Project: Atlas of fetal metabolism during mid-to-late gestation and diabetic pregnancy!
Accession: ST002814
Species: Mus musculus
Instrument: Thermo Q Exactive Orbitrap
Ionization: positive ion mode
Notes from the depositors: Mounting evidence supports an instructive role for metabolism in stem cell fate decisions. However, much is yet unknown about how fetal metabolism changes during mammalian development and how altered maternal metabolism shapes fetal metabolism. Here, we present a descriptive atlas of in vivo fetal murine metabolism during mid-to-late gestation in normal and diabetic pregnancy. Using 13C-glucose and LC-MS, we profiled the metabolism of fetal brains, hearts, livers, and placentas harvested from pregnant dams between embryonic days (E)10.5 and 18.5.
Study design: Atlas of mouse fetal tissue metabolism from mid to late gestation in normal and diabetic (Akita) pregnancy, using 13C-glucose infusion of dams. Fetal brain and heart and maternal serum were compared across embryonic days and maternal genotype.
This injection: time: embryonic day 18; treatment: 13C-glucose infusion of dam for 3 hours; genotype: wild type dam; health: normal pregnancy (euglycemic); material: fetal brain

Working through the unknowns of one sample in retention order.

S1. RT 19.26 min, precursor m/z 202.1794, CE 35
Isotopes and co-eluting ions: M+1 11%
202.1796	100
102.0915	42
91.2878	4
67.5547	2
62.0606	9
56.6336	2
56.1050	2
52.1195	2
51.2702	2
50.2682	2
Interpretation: Likely 4-Hydroxy-1-(2-hydroxyethyl)-2,2,6,6-tetramethylpiperidine, CC1(C)CC(O)CC(C)(C)N1CCO or a close isomer (C11H23NO2, [M+H]+).
Structure candidates for C11H23NO2 [M+H]+, most likely first: 0.35 4-Hydroxy-1-(2-hydroxyethyl)-2,2,6,6-tetramethylpiperidine, CC1(C)CC(O)CC(C)(C)N1CCO | 0.65 other

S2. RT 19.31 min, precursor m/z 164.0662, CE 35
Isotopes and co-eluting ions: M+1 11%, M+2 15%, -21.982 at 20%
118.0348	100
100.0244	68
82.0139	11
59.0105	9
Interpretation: Probably not a sample metabolite as such: magnesium adduct ion, MgC6H10N3O+.

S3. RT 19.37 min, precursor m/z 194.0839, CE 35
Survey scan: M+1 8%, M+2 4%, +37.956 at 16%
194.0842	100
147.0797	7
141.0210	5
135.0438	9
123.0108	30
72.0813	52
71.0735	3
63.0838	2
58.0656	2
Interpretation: Ion formula probably C7H16NO3S+.

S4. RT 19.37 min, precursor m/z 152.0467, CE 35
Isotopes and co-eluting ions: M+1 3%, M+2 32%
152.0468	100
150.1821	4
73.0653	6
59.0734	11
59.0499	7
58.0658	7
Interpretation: Ion formula probably C6H11KNO+. Another ion of the same compound would help confirm this.

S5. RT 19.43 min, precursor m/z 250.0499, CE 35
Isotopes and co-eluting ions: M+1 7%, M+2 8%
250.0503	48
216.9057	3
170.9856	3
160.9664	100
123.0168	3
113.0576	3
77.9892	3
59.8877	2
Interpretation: Likely inorganic or metal-containing ion.

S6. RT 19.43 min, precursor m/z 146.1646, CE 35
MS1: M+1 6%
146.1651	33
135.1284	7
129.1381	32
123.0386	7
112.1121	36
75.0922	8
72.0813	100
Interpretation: Neutral losses: NH3 to 129.1381. Likely spermidine, NCCCCNCCCN or a close isomer (C7H19N3, [M+H]+).
Structure candidates for C7H19N3 [M+H]+, most likely first: 0.45 spermidine, NCCCCNCCCN | 0.55 other

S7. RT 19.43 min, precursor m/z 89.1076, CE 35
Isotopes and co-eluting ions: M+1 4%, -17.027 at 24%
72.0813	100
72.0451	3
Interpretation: Neutral losses: NH3 to 72.0813. [M+H]+ of C4H12N2; a weak lead is Putrescine, NCCCCN or something close to it.
Structure candidates for C4H12N2 [M+H]+, most likely first: 0.46 Putrescine, NCCCCN | 0.54 other

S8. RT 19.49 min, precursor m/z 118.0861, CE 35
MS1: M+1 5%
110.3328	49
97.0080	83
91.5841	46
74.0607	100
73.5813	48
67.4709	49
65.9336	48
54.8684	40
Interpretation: The ion is C5H12NO2+. Some main peaks are unassigned, so the spectrum may be mixed.

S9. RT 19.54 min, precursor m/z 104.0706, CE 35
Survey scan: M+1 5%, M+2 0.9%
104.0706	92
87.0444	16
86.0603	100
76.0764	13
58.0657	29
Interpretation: Neutral losses: NH3 to 87.0444, H2O to 86.0603, CO to 76.0764, CH2O2 to 58.0657. Ion C4H10NO2+, likely [M+H]+ of C4H9NO2; structure open.

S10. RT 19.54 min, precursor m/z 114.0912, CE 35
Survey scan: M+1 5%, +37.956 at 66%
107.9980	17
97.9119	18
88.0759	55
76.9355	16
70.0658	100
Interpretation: Ion C6H12NO+, likely [M+H]+ of C6H11NO; structure open.
Structure candidates for C6H11NO [M+H]+, most likely first: 0.16 2,4,5-trimethyl-2,5-dihydro-1,3-oxazole, CC1=NC(C)OC1C | 0.84 other

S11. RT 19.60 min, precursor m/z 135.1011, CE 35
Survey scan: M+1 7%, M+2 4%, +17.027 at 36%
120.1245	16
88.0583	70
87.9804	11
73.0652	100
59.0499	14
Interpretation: [M+H]+ of C6H14O3; a weak lead is 2-(2-Ethoxyethoxy)ethanol, CCOCCOCCO or something close to it.
Structure candidates for C6H14O3 [M+H]+, most likely first: 0.49 2-(2-Ethoxyethoxy)ethanol, CCOCCOCCO | 0.51 other

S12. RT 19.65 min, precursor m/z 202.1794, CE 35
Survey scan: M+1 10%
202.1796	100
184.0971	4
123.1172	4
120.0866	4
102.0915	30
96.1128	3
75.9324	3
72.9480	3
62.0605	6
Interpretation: [M+H]+ of C11H23NO2, probably 4-Hydroxy-1-(2-hydroxyethyl)-2,2,6,6-tetramethylpiperidine, CC1(C)CC(O)CC(C)(C)N1CCO. Class: Piperidines.
Structure candidates for C11H23NO2 [M+H]+, most likely first: 0.75 4-Hydroxy-1-(2-hydroxyethyl)-2,2,6,6-tetramethylpiperidine, CC1(C)CC(O)CC(C)(C)N1CCO | 0.04 1-(2-hydroxyethyl)-2,2,5,6-tetramethylpiperidin-4-ol, CC1C(O)CC(C)(C)N(CCO)C1C | 0.04 1-(2-hydroxyethyl)-2,2,5,5-tetramethylpiperidin-4-ol, CC1(C)CN(CCO)C(C)(C)CC1O | 0.17 other

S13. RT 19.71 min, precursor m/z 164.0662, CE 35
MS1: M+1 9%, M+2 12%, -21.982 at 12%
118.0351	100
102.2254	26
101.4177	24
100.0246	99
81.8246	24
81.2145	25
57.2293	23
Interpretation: Probably not a sample metabolite as such: magnesium adduct ion, MgC6H10N3O+. A better scan would help confirm this.

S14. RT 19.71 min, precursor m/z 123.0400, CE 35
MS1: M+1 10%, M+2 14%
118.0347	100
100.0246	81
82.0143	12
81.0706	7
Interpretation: Probably not a sample metabolite as such: magnesium adduct ion, MgC4H7N2O+.

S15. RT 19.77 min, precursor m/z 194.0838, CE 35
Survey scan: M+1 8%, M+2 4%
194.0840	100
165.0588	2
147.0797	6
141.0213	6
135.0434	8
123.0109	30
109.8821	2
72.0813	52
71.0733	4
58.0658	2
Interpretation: Ion formula probably C7H16NO3S+.

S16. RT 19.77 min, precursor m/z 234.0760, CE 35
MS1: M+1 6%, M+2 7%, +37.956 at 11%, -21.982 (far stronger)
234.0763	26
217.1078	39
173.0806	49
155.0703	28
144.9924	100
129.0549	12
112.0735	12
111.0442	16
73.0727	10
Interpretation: [M+Na]+ of C7H17NO4S; best candidate, uncertain: C[N+](C)(CCO)CCCS(=O)(=O)[O-]. Class: Organic sulfonic acids and derivatives.
Structure candidates for C7H17NO4S [M+Na]+, most likely first: 0.58 C[N+](C)(CCO)CCCS(=O)(=O)[O-] | 0.42 other

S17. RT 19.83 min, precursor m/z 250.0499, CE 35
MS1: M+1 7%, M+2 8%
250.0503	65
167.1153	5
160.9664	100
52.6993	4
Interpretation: The ion is C7H17KNO4S+. Another ion of the same compound would help confirm this.

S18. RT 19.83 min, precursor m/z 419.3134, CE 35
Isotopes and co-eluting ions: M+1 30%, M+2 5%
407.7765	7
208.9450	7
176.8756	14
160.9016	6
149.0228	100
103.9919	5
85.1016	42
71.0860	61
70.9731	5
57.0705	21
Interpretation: Ion C26H43O4+, likely [M+H]+ of C26H42O4; structure open.
Structure candidates for C26H42O4 [M+H]+, most likely first: 0.30 Diisononyl phthalate, CC(C)CCCCCCOC(=O)c1ccccc1C(=O)OCCCCCCC(C)C | 0.05 Bis(3,5,5-trimethylhexyl) phthalate, CC(CCOC(=O)c1ccccc1C(=O)OCCC(C)CC(C)(C)C)CC(C)(C)C | 0.03 bis(2,4-dimethylheptyl) benzene-1,2-dicarboxylate, CCCC(C)CC(C)COC(=O)c1ccccc1C(=O)OCC(C)CC(C)CCC | 0.62 other

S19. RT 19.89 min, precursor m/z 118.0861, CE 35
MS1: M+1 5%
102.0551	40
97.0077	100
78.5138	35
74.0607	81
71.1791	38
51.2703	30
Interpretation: The ion is C5H12NO2+. Some main peaks are unassigned, so the spectrum may be mixed.

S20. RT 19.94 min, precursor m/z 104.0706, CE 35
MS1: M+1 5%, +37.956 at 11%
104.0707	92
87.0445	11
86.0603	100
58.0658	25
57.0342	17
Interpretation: Neutral losses: NH3 to 87.0445, H2O to 86.0603, CH2O2 to 58.0658. [M+H]+ of C4H9NO2; best candidate, uncertain: 3-aminoisobutanoic acid, CC(CN)C(=O)O.
Structure candidates for C4H9NO2 [M+H]+, most likely first: 0.62 3-aminoisobutanoic acid, CC(CN)C(=O)O | 0.38 other

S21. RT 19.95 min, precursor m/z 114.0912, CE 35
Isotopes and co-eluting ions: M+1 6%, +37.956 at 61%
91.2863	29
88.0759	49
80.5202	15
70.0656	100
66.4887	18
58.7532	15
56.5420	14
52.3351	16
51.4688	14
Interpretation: Ion C6H12NO+, likely [M+H]+ of C6H11NO; structure open.
Structure candidates for C6H13NO2 [M+H-H2O]+, most likely first: 0.16 4-(2-Hydroxyethyl)morpholine, OCCN1CCOCC1 | 0.84 other

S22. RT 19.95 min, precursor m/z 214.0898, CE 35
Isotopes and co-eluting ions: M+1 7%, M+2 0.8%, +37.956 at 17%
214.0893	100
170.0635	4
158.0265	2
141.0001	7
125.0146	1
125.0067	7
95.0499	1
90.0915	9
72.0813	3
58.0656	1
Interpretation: Ion formula probably C7H18NO4S+. The selected precursor is its M+2 isotope peak.

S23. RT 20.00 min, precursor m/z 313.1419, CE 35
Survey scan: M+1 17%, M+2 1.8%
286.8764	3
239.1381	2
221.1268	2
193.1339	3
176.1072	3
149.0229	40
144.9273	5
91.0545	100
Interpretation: Likely Benzyl butyl phthalate, CCCCOC(=O)c1ccccc1C(=O)OCc1ccccc1 or a close isomer (C19H20O4, [M+H]+). Class: Benzene and substituted derivatives.
Structure candidates for C19H20O4 [M+H]+, most likely first: 0.86 Benzyl butyl phthalate, CCCCOC(=O)c1ccccc1C(=O)OCc1ccccc1 | 0.14 other

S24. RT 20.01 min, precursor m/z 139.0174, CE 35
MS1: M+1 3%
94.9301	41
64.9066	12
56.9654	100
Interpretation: Likely inorganic or metal-containing ion. A better scan would help confirm this.

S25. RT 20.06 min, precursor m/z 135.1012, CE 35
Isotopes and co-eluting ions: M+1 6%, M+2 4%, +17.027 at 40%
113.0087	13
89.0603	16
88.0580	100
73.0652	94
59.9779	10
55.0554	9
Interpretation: The ion is C6H15O3+. A better scan would help confirm this.

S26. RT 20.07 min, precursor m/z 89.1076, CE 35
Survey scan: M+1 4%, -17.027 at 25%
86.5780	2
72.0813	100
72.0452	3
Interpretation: Neutral losses: NH3 to 72.0813. [M+H]+ of C4H12N2, probably Putrescine, NCCCCN. Class: Organonitrogen compounds.
Structure candidates for C4H12N2 [M+H]+, most likely first: 0.90 Putrescine, NCCCCN | 0.10 other

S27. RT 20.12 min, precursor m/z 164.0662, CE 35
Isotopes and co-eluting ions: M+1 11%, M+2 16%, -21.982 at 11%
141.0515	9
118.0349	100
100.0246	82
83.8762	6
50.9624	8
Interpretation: Probably not a sample metabolite as such: magnesium adduct ion, MgC6H10N3O+.

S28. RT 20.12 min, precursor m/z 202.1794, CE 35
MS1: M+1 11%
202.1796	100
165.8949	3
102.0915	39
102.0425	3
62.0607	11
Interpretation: [M+H]+ of C11H23NO2, probably 4-Hydroxy-1-(2-hydroxyethyl)-2,2,6,6-tetramethylpiperidine, CC1(C)CC(O)CC(C)(C)N1CCO.
Structure candidates for C11H23NO2 [M+H]+, most likely first: 0.77 4-Hydroxy-1-(2-hydroxyethyl)-2,2,6,6-tetramethylpiperidine, CC1(C)CC(O)CC(C)(C)N1CCO | 0.23 other

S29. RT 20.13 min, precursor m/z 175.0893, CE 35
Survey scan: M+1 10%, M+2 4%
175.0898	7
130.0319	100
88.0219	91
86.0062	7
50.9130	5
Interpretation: Neutral losses: C2H7N to 130.0319. [M+H]+ of C7H14N2OS; best candidate, uncertain: N,N-dimethylmorpholine-4-carbothioamide, CN(C)C(=S)N1CCOCC1.
Structure candidates for C7H14N2OS [M+H]+, most likely first: 0.59 N,N-dimethylmorpholine-4-carbothioamide, CN(C)C(=S)N1CCOCC1 | 0.41 other

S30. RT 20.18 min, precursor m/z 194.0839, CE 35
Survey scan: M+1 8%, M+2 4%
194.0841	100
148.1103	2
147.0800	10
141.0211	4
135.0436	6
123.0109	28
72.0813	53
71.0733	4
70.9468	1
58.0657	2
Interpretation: Ion formula probably C7H16NO3S+.
